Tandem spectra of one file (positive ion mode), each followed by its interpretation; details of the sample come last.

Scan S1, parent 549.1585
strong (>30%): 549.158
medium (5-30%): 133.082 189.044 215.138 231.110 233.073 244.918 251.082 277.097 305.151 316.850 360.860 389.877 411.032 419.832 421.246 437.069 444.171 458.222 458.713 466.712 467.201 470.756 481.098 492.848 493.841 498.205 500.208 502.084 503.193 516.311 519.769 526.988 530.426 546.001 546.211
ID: Tentative composition C24H30NaO13+. Another ion of the same compound would help confirm this. Much of the strong signal is not assigned to this ion. RT 198 s.

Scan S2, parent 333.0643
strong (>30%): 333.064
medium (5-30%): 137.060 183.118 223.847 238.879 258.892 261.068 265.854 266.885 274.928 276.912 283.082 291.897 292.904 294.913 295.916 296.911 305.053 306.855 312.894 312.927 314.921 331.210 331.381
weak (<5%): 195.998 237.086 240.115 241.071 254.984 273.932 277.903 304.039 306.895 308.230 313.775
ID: Composition C12H14N4NaO4S+; not identified further. Another ion of the same compound would help confirm this. RT 208 s.

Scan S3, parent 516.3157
strong (>30%): 89.060 [C4H9O2+] 133.086 [C6H13O3+] 177.113 [C8H17O4+]
medium (5-30%): 87.046 [C4H7O2+] 90.063 117.088 131.072 [C6H11O3+] 134.091 155.099 175.094 178.114 199.127 221.137 [C10H21O5+] 265.166 [C12H25O6+] 283.176 [C12H27O7+] 288.892 507.504
weak (<5%): 102.066 107.071 113.058 115.077 157.102 161.118 [C8H17O3+] 168.105 179.119 193.108 [C8H17O5+] 240.159 241.080 327.194 359.210 443.481 451.502 477.244 482.149 498.501 508.002
ID: Tentative composition C26H46NO9+. Estimated probability 0.54. RT 210 s.

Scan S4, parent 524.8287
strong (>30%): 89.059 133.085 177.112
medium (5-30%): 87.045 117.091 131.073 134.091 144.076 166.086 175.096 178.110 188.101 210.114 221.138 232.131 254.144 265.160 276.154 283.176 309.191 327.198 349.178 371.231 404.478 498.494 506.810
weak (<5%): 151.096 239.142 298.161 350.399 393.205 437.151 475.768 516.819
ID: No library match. No formula scored well. RT 210 s.

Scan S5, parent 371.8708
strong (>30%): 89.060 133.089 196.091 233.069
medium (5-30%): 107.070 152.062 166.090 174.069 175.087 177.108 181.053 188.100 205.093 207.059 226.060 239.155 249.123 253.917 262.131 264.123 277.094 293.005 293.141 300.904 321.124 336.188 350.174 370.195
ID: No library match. No formula scored well. RT 212 s.

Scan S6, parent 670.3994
strong (>30%): 89.060 [C4H9O2+] 133.085 [C6H13O3+] 177.113 [C8H17O4+] 221.140 [C10H21O5+]
medium (5-30%): 87.041 102.067 117.093 134.093 155.099 175.097 [C8H15O4+] 178.117 191.122 199.126 222.141 225.118 234.135 [C10H20NO5+] 265.165 [C12H25O6+] 266.177 [C15H24NO3+] 283.172 [C19H23O2+] 309.194 327.192 [C21H27O3+] 353.216 [C16H33O8+] 354.205 [C22H28NO3+] 397.254 472.909 485.317 503.171 505.110 510.154 529.335 [C28H49O9+] 573.346 [C26H53O13+ (C5H7NO lost)] 598.602 629.771 632.034 667.338 667.375
ID: Tentative composition C31H60NO14+. A better scan would help confirm this. Estimated probability 0.75. RT 223 s.

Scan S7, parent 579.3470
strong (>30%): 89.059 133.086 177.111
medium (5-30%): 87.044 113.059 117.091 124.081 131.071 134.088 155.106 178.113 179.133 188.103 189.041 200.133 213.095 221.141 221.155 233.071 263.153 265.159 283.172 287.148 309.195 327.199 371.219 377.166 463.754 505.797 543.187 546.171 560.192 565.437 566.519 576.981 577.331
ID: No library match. No formula scored well. RT 236 s.

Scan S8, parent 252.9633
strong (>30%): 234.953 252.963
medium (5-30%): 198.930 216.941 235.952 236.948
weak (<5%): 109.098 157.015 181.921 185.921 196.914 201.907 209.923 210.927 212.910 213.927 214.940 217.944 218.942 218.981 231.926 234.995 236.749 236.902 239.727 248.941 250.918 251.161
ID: Likely inorganic or metal-containing ion. Estimated probability 0.80. RT 238 s.

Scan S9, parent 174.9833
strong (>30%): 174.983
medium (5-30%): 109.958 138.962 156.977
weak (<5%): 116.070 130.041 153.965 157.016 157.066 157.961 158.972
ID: Likely inorganic or metal-containing ion. A better scan would help confirm this. Estimated probability 0.78. RT 239 s.

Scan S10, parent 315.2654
strong (>30%): 212.202 [C13H26NO+] 213.202 315.264 [C17H35N2O3+ (precursor)]
medium (5-30%): 198.039 214.203 218.907 221.935 260.907 273.913 295.917 298.918 308.927 312.923
weak (<5%): 123.013 123.119 155.147 165.052 199.008 201.001 213.010 216.154 223.884 228.896 251.914 272.894 292.905 296.906 305.121 306.903 308.048 308.169 309.053
ID: Composition C17H35N2O3+; not identified further. A better scan would help confirm this. Estimated probability 0.95. RT 241 s.
Possible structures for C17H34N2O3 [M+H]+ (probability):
2-[3-(decanoylamino)propyl-dimethylazaniumyl]acetate, CCCCCCCCCC(=O)NCCC[N+](C)(C)CC(=O)[O-] (0.48)
other (0.52)

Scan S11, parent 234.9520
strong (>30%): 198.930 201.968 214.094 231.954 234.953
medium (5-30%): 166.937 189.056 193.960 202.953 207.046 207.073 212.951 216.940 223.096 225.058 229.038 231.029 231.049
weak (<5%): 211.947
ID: Likely inorganic or metal-containing ion. A better scan would help confirm this. Estimated probability 0.77. RT 244 s.

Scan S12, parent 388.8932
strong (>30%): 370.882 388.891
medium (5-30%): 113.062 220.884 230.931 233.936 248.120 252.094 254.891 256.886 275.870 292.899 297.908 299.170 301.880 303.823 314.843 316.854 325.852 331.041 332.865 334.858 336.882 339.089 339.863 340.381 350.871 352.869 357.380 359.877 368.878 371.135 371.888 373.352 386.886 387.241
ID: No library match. No formula scored well. Precursor loses H2O to 370.882, 2 H2O to 352.869. RT 247 s.

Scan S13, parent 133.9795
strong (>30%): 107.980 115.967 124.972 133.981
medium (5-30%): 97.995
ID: Likely inorganic or metal-containing ion. A better scan would help confirm this. Estimated probability 0.77. RT 249 s.

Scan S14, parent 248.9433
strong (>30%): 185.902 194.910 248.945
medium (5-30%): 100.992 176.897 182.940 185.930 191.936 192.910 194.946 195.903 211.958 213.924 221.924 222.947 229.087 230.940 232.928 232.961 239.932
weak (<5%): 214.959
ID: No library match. Tentative formulas, best first: C5H6BrN4OS+ (score 0.11, explains 49%). Precursor loses 3 H2O to 194.910. RT 250 s.

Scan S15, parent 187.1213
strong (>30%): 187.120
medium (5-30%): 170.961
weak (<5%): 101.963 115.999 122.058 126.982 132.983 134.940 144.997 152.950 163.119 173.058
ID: Tentative composition C10H16N2Na+. Another ion of the same compound would help confirm this. RT 255 s.

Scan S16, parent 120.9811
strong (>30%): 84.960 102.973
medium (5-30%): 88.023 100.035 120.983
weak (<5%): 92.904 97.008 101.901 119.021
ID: Probably not a sample metabolite as such: calcium adduct ion, CaCH5O4+. A better scan would help confirm this. Estimated probability 0.80. RT 255 s.

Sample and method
Organism or sample type: Homo sapiens
Mass spectrometer: maXis
Study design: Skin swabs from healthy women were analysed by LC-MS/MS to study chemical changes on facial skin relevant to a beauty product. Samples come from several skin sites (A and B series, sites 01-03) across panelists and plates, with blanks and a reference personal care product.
Method: C18 reverse phase, ESI positive, maXis
Material: facial skin swab
Extract: ethanol-water 1:1
Clinical group: healthy
Data set: Shiseido skin samples
MassIVE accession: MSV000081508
